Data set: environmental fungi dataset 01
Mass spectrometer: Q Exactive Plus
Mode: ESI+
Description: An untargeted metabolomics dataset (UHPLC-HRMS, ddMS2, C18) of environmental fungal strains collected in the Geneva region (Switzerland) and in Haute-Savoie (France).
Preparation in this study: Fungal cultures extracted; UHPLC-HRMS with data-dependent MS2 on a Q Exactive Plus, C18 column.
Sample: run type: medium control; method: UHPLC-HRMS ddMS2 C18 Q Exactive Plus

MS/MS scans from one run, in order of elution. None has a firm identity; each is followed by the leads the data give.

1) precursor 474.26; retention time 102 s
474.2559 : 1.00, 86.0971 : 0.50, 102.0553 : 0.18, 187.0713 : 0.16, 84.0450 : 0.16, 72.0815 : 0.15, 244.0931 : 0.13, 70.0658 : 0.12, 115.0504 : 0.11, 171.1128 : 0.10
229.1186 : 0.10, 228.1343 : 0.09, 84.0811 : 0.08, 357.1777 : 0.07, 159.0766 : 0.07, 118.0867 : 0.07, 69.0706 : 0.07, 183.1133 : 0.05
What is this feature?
Not annotated.

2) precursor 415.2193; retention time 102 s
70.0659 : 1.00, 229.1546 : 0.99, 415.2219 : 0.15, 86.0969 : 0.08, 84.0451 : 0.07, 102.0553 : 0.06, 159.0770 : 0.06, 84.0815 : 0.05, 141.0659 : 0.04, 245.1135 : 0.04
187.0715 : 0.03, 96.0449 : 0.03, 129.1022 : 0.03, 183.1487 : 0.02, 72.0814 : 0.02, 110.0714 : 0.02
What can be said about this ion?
Unassigned.

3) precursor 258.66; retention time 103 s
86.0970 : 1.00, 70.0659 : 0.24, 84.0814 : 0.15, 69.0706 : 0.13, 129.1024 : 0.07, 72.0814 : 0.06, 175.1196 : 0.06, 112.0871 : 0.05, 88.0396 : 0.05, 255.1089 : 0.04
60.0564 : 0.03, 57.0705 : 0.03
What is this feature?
Unknown.

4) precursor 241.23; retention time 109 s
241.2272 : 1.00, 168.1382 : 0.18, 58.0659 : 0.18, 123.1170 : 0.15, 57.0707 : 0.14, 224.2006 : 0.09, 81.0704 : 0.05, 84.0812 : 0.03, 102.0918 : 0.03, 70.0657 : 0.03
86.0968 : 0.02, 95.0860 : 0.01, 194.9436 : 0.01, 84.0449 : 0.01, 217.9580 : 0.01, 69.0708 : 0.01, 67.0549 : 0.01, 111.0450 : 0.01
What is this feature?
Unknown.

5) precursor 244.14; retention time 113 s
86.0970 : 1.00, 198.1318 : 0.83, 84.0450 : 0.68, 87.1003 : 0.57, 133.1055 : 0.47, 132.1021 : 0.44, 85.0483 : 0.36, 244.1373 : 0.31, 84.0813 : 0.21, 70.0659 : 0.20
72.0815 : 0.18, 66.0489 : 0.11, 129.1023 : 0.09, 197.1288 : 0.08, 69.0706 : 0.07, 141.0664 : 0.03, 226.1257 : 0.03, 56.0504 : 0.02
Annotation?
Not annotated.

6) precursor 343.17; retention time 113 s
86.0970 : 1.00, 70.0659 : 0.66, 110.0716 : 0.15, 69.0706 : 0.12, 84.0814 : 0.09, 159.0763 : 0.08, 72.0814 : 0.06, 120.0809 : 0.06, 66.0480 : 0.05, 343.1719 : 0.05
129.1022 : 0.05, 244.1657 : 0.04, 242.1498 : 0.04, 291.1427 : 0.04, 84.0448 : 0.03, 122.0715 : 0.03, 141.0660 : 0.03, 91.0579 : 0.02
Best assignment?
No annotation.

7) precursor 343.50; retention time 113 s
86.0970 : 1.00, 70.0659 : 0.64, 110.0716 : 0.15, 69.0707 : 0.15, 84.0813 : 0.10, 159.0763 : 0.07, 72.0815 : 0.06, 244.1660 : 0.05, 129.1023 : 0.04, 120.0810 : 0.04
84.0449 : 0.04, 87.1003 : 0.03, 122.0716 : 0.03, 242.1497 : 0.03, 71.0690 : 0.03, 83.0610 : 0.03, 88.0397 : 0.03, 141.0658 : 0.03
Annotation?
No confident match or formula.

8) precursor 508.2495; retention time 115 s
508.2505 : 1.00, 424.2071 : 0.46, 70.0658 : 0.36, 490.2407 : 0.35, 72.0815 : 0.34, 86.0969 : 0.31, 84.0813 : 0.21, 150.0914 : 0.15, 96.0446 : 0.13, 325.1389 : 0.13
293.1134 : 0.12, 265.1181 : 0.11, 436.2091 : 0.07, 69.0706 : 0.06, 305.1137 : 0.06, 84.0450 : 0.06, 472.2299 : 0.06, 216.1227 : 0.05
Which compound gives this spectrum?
No annotation.

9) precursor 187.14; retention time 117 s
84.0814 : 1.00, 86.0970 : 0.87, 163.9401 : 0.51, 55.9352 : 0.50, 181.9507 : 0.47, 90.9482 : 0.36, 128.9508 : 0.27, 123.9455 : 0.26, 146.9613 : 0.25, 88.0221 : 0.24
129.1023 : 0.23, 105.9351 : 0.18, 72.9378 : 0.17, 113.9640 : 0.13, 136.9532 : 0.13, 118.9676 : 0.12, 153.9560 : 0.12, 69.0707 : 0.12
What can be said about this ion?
Unknown.

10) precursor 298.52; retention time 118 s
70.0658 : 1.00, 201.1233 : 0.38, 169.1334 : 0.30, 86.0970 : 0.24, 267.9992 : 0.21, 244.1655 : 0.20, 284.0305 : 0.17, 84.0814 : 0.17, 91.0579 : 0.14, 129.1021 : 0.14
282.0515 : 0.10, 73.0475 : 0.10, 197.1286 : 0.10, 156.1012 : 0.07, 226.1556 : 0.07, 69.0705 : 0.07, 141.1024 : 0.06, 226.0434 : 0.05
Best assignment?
Not annotated.

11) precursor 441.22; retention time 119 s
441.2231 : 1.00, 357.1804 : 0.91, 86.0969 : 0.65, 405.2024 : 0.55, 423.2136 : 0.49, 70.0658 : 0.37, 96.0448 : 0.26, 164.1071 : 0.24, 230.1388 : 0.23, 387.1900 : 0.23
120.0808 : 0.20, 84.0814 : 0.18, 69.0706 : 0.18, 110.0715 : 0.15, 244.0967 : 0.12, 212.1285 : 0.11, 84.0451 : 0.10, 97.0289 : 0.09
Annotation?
Unknown.

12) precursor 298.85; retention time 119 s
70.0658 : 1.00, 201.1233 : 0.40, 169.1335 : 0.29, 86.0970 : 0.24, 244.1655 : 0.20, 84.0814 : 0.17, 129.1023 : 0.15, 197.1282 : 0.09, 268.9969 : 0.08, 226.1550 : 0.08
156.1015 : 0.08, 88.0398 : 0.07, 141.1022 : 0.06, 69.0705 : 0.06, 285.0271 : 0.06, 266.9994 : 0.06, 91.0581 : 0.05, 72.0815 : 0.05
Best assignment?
No confident match or formula.

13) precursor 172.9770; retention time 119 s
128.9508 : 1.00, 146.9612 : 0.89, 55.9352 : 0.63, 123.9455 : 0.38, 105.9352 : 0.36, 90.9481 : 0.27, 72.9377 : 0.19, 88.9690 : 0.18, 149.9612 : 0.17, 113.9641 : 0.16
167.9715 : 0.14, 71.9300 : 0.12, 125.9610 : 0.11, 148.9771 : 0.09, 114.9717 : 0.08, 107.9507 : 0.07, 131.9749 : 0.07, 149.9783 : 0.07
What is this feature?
Reads as inorganic or metal-containing ion.

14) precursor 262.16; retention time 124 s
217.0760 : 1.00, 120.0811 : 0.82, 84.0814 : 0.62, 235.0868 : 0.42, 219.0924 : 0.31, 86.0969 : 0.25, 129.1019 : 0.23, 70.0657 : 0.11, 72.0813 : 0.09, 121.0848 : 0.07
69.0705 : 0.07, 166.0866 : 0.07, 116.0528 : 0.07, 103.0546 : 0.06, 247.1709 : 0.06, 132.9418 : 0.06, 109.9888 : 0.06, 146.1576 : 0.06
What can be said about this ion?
Unassigned.

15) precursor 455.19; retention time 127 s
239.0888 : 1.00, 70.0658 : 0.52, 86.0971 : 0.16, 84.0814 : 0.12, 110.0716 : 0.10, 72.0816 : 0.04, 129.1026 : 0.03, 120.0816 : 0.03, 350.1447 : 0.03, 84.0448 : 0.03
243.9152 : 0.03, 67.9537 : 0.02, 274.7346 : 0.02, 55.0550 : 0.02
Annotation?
No confident match or formula.
